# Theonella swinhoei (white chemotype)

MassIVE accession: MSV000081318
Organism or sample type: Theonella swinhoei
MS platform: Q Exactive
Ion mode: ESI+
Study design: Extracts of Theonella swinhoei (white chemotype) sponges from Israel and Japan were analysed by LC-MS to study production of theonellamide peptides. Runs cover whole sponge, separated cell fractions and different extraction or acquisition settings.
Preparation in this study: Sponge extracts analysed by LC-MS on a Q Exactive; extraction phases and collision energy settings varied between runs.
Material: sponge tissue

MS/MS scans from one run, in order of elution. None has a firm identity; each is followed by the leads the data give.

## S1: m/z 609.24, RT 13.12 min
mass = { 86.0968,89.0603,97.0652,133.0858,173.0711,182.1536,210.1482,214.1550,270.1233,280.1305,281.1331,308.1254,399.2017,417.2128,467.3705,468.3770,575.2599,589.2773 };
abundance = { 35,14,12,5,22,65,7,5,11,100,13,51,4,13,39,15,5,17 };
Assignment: Low-mass fragments fit 97.0652 C6H9O+, 89.0603 C4H9O2+, 86.0968 C5H12N+.

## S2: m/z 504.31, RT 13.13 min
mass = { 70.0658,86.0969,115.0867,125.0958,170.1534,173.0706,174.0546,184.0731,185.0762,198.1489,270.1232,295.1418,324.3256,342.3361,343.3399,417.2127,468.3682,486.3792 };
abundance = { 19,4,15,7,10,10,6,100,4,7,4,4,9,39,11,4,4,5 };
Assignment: Low-mass fragments fit 115.0867 C5H11N2O+, 70.0658 C4H8N+.

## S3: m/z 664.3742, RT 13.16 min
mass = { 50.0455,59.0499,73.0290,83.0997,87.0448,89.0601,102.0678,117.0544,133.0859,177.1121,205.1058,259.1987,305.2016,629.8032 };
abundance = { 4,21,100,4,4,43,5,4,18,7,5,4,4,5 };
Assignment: Low-mass fragments fit 89.0601 C4H9O2+, 73.0290 C3H5O2+, 59.0499 C3H7O+.

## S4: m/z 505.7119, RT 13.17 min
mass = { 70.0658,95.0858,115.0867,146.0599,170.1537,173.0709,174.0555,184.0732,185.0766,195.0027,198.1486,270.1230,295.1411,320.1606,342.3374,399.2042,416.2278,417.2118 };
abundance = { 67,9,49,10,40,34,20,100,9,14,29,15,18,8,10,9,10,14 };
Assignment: Low-mass fragments fit 115.0867 C5H11N2O+, 95.0858 C7H11+, 70.0658 C4H8N+.

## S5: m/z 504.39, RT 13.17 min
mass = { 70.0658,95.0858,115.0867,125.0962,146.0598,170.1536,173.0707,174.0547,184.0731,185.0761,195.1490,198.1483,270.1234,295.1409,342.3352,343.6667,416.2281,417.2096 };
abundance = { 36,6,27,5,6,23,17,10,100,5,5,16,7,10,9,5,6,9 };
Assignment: Low-mass fragments fit 115.0867 C5H11N2O+, 95.0858 C7H11+, 70.0658 C4H8N+.

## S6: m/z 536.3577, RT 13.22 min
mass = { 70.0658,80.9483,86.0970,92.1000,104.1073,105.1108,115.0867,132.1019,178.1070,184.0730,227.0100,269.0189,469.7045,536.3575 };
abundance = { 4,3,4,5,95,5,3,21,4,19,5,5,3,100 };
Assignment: Low-mass fragments fit 132.1019 C6H14NO2+, 104.1073 C5H14NO+.

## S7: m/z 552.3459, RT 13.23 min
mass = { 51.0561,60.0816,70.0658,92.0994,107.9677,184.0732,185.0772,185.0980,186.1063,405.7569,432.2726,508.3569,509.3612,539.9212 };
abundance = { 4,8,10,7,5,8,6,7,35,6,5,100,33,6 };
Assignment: Low-mass fragments fit 70.0658 C4H8N+.

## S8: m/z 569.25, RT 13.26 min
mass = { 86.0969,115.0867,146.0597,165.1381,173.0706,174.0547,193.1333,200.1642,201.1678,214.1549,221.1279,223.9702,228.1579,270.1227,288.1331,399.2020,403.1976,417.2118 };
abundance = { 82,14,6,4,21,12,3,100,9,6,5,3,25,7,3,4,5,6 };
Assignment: Low-mass fragments fit 115.0867 C5H11N2O+, 86.0969 C5H12N+.

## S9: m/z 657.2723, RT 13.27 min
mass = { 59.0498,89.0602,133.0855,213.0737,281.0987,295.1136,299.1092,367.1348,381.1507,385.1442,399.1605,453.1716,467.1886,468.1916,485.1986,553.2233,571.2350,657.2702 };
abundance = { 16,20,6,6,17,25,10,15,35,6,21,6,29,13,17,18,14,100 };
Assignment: Low-mass fragments fit 89.0602 C4H9O2+, 59.0498 C3H7O+.

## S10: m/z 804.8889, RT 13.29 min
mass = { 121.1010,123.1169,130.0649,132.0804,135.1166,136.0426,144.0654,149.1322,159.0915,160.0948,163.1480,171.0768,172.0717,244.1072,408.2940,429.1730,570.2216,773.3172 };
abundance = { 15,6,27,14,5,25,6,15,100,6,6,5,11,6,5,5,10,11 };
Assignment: Low-mass fragments fit 172.0717 C6H10N3O3+, 163.1480 C12H19+, 121.1010 C9H13+.

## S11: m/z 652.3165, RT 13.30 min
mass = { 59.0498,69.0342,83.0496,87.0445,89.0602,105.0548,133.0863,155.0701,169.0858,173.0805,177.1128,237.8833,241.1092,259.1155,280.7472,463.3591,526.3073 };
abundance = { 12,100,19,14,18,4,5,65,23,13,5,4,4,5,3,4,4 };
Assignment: Low-mass fragments fit 89.0602 C4H9O2+, 83.0496 C5H7O+, 69.0342 C4H5O+.

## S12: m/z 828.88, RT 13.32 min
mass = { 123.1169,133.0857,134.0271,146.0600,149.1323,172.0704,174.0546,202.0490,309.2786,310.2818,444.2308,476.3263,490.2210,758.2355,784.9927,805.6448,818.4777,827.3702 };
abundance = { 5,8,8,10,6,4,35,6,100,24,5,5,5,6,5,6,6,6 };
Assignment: Low-mass fragments fit 146.0600 C9H8NO+, 123.1169 C9H15+.

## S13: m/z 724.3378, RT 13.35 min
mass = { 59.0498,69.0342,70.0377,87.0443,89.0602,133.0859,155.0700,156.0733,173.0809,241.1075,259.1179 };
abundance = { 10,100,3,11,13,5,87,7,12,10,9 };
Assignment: Low-mass fragments fit 89.0602 C4H9O2+, 87.0443 C4H7O2+, 69.0342 C4H5O+.

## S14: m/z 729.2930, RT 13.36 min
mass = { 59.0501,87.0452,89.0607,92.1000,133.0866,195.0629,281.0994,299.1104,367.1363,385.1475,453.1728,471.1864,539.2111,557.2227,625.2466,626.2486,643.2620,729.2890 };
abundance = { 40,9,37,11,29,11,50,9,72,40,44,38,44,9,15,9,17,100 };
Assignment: Low-mass fragments fit 133.0866 C6H13O3+.

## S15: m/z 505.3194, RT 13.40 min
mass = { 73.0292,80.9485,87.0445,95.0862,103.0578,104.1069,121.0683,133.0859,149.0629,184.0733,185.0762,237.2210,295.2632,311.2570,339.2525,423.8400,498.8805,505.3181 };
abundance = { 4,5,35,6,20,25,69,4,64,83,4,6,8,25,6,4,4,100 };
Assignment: Low-mass fragments fit 104.1069 C5H14NO+, 95.0862 C7H11+, 87.0445 C4H7O2+.

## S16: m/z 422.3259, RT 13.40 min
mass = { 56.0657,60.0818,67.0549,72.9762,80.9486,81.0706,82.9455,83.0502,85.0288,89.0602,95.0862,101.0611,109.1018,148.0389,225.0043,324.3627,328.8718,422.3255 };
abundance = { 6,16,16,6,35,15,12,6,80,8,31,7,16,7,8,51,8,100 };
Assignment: Low-mass fragments fit 95.0862 C7H11+, 85.0288 C4H5O2+, 67.0549 C5H7+.

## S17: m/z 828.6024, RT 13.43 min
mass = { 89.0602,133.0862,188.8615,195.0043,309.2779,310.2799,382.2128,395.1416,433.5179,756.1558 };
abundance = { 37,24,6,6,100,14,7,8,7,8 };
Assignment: Low-mass fragments fit 133.0862 C6H13O3+, 89.0602 C4H9O2+.

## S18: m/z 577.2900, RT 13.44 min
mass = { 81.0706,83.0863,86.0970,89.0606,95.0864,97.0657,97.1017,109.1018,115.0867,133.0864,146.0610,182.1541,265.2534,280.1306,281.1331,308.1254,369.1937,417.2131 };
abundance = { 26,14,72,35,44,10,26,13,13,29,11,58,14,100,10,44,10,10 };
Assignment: Low-mass fragments fit 133.0864 C6H13O3+, 95.0864 C7H11+, 86.0970 C5H12N+.

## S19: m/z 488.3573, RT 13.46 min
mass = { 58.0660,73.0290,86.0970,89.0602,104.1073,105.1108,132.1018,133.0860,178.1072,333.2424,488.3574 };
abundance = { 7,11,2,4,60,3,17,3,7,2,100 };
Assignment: Low-mass fragments fit 104.1073 C5H14NO+, 89.0602 C4H9O2+, 73.0290 C3H5O2+.

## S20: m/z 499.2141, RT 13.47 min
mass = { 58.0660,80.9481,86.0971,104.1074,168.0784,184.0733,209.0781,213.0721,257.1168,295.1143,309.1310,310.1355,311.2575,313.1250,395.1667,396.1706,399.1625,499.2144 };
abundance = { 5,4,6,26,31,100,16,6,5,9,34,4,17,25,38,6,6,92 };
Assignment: Low-mass fragments fit 104.1074 C5H14NO+, 86.0971 C5H12N+.

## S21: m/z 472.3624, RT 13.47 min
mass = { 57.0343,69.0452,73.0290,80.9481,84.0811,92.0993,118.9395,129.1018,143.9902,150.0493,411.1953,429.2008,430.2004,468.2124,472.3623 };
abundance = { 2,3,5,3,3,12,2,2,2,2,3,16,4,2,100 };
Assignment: Low-mass fragments fit 84.0811 C5H10N+, 73.0290 C3H5O2+, 69.0452 C3H5N2+.

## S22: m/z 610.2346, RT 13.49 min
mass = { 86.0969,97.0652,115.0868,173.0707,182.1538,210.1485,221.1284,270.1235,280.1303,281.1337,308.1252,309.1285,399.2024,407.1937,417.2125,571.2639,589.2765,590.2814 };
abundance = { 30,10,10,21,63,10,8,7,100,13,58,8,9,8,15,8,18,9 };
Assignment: Low-mass fragments fit 115.0868 C5H11N2O+, 97.0652 C6H9O+, 86.0969 C5H12N+.

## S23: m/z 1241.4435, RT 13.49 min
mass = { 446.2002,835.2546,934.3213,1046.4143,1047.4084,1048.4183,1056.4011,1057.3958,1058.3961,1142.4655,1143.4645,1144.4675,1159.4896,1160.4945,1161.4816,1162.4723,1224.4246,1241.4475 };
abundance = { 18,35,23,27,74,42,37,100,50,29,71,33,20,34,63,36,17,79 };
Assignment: Unknown.

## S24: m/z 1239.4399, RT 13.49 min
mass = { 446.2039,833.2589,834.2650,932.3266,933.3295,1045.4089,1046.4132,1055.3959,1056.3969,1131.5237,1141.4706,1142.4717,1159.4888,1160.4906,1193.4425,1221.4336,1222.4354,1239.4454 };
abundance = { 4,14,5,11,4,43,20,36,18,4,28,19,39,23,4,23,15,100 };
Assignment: No annotation.

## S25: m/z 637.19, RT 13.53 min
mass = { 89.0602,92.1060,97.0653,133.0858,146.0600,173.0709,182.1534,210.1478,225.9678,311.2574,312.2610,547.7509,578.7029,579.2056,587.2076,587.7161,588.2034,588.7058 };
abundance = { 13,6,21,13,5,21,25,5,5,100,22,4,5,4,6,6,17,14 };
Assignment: Low-mass fragments fit 97.0653 C6H9O+, 89.0602 C4H9O2+.
